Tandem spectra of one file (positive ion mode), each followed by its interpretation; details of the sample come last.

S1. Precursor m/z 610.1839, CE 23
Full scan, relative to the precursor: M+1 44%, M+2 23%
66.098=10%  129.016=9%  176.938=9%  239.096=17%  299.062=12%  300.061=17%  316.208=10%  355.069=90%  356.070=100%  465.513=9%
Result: Reads as siloxane background ion. Confidence 0.95. Eluted at 2.1 min.

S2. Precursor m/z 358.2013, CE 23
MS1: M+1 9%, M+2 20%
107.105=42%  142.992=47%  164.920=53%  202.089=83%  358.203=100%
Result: Best ion formula, uncertain: C21H28NO4+. This scan alone may not settle the call. Eluted at 2.2 min.

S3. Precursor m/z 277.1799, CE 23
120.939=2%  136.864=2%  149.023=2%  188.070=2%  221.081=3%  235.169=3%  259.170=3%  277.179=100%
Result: Best ion formula, uncertain: C17H25O3+. Confidence 0.85. The spectrum may be mixed. Eluted at 2.2 min.
Annotated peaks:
277.179: C17H25O3+ (precursor)
259.170: C17H23O2+
235.169: C15H23O2+
149.023: C8H5O3+

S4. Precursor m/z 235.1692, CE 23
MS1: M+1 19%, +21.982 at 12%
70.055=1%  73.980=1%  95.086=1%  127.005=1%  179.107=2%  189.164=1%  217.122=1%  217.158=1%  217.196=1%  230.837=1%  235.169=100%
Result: The ion is C15H23O2+. Eluted at 1.9 min.

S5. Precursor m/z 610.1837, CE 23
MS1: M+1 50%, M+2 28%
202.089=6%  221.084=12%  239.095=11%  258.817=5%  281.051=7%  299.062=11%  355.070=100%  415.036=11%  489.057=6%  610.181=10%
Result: Reads as siloxane background ion. Confidence 0.95. Eluted at 2.0 min.

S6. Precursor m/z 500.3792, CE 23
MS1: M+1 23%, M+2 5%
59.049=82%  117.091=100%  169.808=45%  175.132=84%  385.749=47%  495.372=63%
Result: Likely PPG (8), CC(O)COC(C)COC(C)COC(C)COC(C)COC(C)COC(C)COC(C)CO (C24H50O9, [M+NH4]+). Confidence 0.79. Eluted at 2.2 min.
Ranked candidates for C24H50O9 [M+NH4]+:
PPG (8), CC(O)COC(C)COC(C)COC(C)COC(C)COC(C)COC(C)COC(C)CO 0.79
not listed 0.21
Annotated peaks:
175.132: C9H19O3+
117.091: C6H13O2+
59.049: C3H7O+

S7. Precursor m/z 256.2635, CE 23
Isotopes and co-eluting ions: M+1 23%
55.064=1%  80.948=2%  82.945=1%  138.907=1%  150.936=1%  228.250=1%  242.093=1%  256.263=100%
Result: Best ion formula, uncertain: C16H34NO+. This scan alone may not settle the call. Eluted at 1.9 min.

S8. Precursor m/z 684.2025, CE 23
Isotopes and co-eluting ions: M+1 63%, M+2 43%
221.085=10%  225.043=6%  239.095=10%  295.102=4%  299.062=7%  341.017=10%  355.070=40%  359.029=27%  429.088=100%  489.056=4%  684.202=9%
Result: Reads as siloxane background ion. Confidence 0.95. Eluted at 2.2 min.

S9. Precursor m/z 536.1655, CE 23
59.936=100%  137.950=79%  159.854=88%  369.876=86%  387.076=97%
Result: Reads as siloxane background ion. This scan alone may not settle the call. Confidence 0.93. Eluted at 2.1 min.

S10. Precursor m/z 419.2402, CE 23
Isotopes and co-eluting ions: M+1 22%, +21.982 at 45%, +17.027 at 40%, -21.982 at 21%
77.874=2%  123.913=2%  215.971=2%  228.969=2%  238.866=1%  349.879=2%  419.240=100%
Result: Best ion formula, uncertain: C22H36NaO6+. This ion alone may not settle the call. Eluted at 2.2 min.

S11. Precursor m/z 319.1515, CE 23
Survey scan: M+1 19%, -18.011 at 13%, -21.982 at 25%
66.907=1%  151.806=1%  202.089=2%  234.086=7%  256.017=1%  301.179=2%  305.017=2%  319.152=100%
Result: Best ion formula, uncertain: C16H24NaO5+. This scan alone may not settle the call. Eluted at 2.0 min.

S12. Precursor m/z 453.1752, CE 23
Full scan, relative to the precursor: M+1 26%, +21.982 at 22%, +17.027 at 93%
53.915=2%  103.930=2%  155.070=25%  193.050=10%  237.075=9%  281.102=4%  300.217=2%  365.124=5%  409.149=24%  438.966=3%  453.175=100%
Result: Best ion formula, uncertain: C22H29O10+. This scan alone may not settle the call. Confidence 0.77. Eluted at 2.0 min.
Ranked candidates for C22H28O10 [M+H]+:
O=C1CCCCC(=O)OCCOCCOC(=O)c2cccc(c2)C(=O)OCCOCCO1 0.26
O=C1CCCCC(=O)OCCOCCOC(=O)c2ccccc2C(=O)OCCOCCO1 0.21
not listed 0.53
Annotated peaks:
453.175: C22H29O10+ (precursor)
409.149: C20H25O9+
281.102: C14H17O6+
237.075: C12H13O5+
193.050: C10H9O4+
155.070: C8H11O3+

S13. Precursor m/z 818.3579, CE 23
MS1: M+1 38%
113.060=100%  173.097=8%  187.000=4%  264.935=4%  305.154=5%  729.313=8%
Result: Best ion formula, uncertain: C41H56NO16+. Confidence 0.57. Eluted at 1.9 min.
Annotated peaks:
729.313: C38H49O14+
305.154: C21H21O2+
173.097: C12H13O+
113.060: C6H9O2+

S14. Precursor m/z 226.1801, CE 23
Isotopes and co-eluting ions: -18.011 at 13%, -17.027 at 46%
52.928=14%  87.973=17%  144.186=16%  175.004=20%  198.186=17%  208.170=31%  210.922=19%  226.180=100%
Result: Best ion formula, uncertain: C13H24NO2+. Eluted at 2.2 min.

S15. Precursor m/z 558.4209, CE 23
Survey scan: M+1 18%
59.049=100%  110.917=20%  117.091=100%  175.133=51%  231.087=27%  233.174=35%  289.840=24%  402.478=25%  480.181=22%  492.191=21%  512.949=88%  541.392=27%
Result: Likely PPG (9), CC(O)COC(C)COC(C)COC(C)COC(C)COC(C)COC(C)COC(C)COC(C)CO (C27H56O10, [M+NH4]+). Class: Organooxygen compounds. Confidence 0.82. Eluted at 1.9 min.
Ranked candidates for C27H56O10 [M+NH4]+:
PPG (9), CC(O)COC(C)COC(C)COC(C)COC(C)COC(C)COC(C)COC(C)COC(C)CO 0.82
not listed 0.18
Annotated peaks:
233.174: C12H25O4+
231.087: C10H15O6+
175.133: C9H19O3+
117.091: C6H13O2+
59.049: C3H7O+

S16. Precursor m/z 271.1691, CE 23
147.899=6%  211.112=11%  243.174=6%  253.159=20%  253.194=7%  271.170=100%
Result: [M+H]+ of C18H22O2; a weak lead is Trenbolone, CC12C=CC3=C4CCC(=O)C=C4CCC3C1CCC2O or something close to it. Confidence 0.53. The spectrum may be mixed. Eluted at 2.2 min.
Ranked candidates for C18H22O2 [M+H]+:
Trenbolone, CC12C=CC3=C4CCC(=O)C=C4CCC3C1CCC2O 0.43
Dienedione, CC12CCC3=C4CCC(=O)C=C4CCC3C1CCC2=O 0.15
Estrone, CC12CCC3c4ccc(O)cc4CCC3C1CCC2=O 0.04
not listed 0.38
Annotated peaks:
271.170: C18H23O2+ (precursor)
253.159: C18H21O+
243.174: C17H23O+
211.112: C15H15O+

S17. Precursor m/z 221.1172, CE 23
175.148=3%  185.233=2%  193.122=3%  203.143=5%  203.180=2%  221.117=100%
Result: Best ion formula, uncertain: C13H17O3+. This scan alone may not settle the call. The spectrum may be mixed. Eluted at 2.2 min.

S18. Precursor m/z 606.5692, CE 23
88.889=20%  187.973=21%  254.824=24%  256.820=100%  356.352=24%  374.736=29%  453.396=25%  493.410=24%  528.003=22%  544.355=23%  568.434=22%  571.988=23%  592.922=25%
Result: Reads as inorganic or metal-containing ion. This scan alone may not settle the call. Confidence 0.78. Eluted at 1.9 min.

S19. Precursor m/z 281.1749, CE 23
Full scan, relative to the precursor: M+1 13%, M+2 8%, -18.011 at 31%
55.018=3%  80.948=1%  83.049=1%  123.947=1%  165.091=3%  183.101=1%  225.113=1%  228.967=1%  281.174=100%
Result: Best ion formula, uncertain: C16H25O4+. Confidence 0.68. Eluted at 1.9 min.
Annotated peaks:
281.174: C16H25O4+ (precursor)
225.113: C12H17O4+
183.101: C10H15O3+
165.091: C10H13O2+
83.049: C5H7O+
55.018: C3H3O+

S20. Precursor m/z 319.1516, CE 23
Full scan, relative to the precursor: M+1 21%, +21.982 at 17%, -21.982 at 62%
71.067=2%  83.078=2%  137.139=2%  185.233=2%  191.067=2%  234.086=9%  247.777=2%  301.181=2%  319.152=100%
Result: Best ion formula, uncertain: C16H24NaO5+. This ion alone may not settle the call. Eluted at 2.2 min.

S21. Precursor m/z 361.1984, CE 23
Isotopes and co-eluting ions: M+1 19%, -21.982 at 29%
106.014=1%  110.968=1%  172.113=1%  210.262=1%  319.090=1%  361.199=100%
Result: Best ion formula, uncertain: C19H30NaO5+. Eluted at 1.9 min.

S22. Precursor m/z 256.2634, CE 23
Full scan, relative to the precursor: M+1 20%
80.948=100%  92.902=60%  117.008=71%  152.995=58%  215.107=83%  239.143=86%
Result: Best ion formula, uncertain: C16H34NO+. Some main peaks are unassigned, so the spectrum may be mixed. Eluted at 2.2 min.

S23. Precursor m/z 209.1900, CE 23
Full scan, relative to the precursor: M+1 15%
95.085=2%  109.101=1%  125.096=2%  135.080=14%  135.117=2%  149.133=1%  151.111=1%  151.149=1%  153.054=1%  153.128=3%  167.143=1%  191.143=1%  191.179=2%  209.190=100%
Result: C14H25O+; most likely C14H24O as [M+H]+. No structure assigned. Eluted at 2.2 min.

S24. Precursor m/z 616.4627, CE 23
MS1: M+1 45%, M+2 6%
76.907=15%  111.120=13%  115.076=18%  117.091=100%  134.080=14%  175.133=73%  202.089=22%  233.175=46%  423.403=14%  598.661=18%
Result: Likely PPG (10), CC(O)COC(C)COC(C)COC(C)COC(C)COC(C)COC(C)COC(C)COC(C)COC(C)CO or a close isomer (C30H62O11, [M+NH4]+). Class: Organooxygen compounds. Confidence 0.89. Eluted at 2.1 min.
Ranked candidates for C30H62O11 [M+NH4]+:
PPG (10), CC(O)COC(C)COC(C)COC(C)COC(C)COC(C)COC(C)COC(C)COC(C)COC(C)CO 0.45
CC(O)COC(C)COC(C)COC(C)COC(C)COCC(C)OCC(C)OCC(C)OCC(C)OCC(C)O 0.10
not listed 0.45
Annotated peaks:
233.175: C12H25O4+
175.133: C9H19O3+
117.091: C6H13O2+
115.076: C6H11O2+

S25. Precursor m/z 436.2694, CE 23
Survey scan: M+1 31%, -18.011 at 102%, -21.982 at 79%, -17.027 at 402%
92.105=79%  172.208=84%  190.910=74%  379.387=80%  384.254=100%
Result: Best ion formula, uncertain: C24H38NO6+. This ion alone may not settle the call. Some main peaks are unassigned, so the spectrum may be mixed. Eluted at 2.2 min.

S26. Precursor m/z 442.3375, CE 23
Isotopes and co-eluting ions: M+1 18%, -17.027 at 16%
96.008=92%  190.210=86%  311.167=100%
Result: Best ion formula, uncertain: C21H48NO8+. This ion alone may not settle the call. Eluted at 2.1 min.

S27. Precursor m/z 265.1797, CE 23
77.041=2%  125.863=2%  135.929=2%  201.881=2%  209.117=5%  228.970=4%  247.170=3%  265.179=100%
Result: Best ion formula, uncertain: C16H25O3+. The spectrum may be mixed. Eluted at 2.1 min.

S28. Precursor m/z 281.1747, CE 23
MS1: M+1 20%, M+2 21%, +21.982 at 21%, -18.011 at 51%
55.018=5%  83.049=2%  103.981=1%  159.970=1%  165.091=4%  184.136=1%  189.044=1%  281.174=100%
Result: Best ion formula, uncertain: C16H25O4+. Confidence 0.73. Eluted at 2.1 min.
Annotated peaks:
281.174: C16H25O4+ (precursor)
165.091: C10H13O2+
83.049: C5H7O+
55.018: C3H3O+

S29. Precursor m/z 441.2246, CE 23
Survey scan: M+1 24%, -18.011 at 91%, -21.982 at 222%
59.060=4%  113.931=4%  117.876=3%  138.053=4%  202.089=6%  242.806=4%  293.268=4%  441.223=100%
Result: Best ion formula, uncertain: C24H34NaO6+. This scan alone may not settle the call. Eluted at 2.2 min.

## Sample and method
Organism or sample type: Homo sapiens
Mass spectrometer: Thermo Orbitrap Exploris 240
Treatment: HCMV infection (TB40/E-GFP)
Strain: HFF-hTERT fibroblasts
Time: 48 hours post infection
Material: cultured fibroblast cells
Dataset: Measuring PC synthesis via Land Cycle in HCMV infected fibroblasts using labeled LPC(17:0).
